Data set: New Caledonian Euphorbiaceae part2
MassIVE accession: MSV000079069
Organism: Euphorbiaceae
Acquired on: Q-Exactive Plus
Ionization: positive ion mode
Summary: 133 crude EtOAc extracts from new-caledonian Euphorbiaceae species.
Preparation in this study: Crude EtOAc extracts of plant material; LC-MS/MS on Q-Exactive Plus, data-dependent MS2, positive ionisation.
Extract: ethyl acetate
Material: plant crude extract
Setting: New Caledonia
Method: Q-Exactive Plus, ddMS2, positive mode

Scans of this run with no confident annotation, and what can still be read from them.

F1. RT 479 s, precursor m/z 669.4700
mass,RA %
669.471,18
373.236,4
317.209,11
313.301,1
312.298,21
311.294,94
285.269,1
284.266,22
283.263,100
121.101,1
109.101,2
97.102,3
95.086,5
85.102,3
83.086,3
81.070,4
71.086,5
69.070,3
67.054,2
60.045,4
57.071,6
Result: Small ions: 95.086 C7H11+, 71.086 C5H11+, 57.071 C4H9+.

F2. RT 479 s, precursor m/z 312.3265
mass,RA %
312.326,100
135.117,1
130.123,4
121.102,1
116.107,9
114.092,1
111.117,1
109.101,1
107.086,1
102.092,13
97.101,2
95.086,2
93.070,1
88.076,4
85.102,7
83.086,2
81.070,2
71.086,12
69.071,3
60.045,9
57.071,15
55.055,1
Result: Small ions: 116.107 C6H14NO+, 102.092 C5H12NO+, 85.102 C6H13+, 71.086 C5H11+, 60.045 C2H6NO+.

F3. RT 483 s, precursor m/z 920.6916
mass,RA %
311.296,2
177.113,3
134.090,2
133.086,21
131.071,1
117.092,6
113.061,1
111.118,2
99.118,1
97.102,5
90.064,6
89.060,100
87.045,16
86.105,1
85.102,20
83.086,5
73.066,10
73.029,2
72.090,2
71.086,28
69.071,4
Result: Small ions: 117.092 C6H13O2+, 89.060 C4H9O2+, 87.045 C4H7O2+, 85.102 C6H13+. Possible markers: 89.060 (polyethylene glycol unit).

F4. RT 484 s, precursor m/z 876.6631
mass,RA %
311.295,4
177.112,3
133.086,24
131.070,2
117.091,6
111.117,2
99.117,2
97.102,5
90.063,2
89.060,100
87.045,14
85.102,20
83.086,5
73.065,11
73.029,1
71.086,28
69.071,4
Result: Small ions: 89.060 C4H9O2+, 87.045 C4H7O2+, 85.102 C6H13+, 73.065 C4H9O+, 71.086 C5H11+. Possible markers: 89.060 (polyethylene glycol unit).

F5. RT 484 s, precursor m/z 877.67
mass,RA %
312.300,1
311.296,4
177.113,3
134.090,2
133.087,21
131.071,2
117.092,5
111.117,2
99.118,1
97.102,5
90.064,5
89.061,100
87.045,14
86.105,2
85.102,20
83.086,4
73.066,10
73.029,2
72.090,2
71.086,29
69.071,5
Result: Small ions: 117.092 C6H13O2+.

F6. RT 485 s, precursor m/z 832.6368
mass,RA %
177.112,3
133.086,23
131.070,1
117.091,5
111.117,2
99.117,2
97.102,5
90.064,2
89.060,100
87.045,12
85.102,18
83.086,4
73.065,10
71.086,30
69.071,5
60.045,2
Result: Small ions: 89.060 C4H9O2+, 87.045 C4H7O2+, 85.102 C6H13+, 73.065 C4H9O+, 71.086 C5H11+. Possible markers: 89.060 (polyethylene glycol unit).

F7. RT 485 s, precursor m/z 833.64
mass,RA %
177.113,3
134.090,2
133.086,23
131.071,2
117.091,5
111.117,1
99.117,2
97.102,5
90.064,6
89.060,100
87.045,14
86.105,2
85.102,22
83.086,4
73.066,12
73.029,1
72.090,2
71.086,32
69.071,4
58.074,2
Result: [M+NH4]+ of C42H86O14; a weak lead is CCCCCCCCCCCCCCCCOCCOCCOCCOCCOCCOCCOCCOCCOCCOCCOCCOCCOCCO or something close to it. What was isolated is the M+1 isotope of that ion. (p = 0.52)

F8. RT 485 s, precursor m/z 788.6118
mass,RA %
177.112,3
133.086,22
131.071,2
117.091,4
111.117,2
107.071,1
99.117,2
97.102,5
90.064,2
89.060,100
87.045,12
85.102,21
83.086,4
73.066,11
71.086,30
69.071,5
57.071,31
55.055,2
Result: Small ions: 89.060 C4H9O2+, 87.045 C4H7O2+, 85.102 C6H13+, 73.066 C4H9O+, 71.086 C5H11+. Possible markers: 89.060 (polyethylene glycol unit).

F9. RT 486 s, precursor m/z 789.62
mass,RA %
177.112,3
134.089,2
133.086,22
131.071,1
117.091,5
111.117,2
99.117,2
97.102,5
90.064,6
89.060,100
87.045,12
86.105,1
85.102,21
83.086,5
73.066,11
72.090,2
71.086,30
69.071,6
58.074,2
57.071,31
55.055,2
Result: Small ions: 89.060 C4H9O2+, 87.045 C4H7O2+, 85.102 C6H13+, 73.066 C4H9O+, 71.086 C5H11+. Possible markers: 89.060 (polyethylene glycol unit).

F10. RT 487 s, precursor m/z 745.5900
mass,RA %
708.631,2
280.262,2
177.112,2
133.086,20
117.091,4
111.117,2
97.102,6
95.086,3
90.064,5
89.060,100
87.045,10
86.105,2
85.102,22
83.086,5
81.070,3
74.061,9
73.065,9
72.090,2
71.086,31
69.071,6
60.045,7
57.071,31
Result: [M+NH4]+ of C38H78O12; a weak lead is CCCCCCCCCCCCCCCCOCCOCCOCCOCCOCCOCCOCCOCCOCCOCCOCCO or something close to it. What was isolated is the M+1 isotope of that ion. (p = 0.51)

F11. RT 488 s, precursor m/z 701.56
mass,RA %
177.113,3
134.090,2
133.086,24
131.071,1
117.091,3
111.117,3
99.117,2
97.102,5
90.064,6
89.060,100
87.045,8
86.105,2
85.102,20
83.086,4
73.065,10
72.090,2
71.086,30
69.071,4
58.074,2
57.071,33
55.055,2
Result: Likely formula C36H74O11 ([M+NH4]+, ion C36H78NO11+). What was isolated is the M+1 isotope of that ion. (p = 0.89)

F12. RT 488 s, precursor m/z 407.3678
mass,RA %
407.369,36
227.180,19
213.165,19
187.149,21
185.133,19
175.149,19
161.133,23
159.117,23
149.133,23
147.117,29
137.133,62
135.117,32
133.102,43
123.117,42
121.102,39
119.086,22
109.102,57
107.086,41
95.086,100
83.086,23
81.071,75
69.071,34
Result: Small ions: 147.117 C11H15+, 137.133 C10H17+, 109.102 C8H13+, 107.086 C8H11+, 95.086 C7H11+.

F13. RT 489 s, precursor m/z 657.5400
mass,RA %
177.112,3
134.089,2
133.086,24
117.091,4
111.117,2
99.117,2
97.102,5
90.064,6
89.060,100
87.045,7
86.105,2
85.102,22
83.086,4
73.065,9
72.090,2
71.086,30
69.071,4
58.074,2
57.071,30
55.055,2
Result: Small ions: 89.060 C4H9O2+, 87.045 C4H7O2+, 85.102 C6H13+, 73.065 C4H9O+, 71.086 C5H11+. Possible markers: 89.060 (polyethylene glycol unit).

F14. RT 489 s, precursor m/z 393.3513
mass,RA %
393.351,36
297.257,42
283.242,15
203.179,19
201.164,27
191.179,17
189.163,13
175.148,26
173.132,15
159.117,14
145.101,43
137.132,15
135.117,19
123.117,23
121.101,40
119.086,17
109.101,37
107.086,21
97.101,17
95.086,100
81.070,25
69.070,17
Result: Small ions: 145.101 C11H13+, 109.101 C8H13+, 107.086 C8H11+, 95.086 C7H11+, 81.070 C6H9+.

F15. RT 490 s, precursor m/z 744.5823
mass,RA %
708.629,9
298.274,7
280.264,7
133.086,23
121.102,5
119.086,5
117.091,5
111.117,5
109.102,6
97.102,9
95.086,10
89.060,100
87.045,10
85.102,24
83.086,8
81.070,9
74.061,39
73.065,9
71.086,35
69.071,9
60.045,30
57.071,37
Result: Small ions: 89.060 C4H9O2+, 85.102 C6H13+, 74.061 C3H8NO+, 71.086 C5H11+, 60.045 C2H6NO+. Possible markers: 89.060 (polyethylene glycol unit).
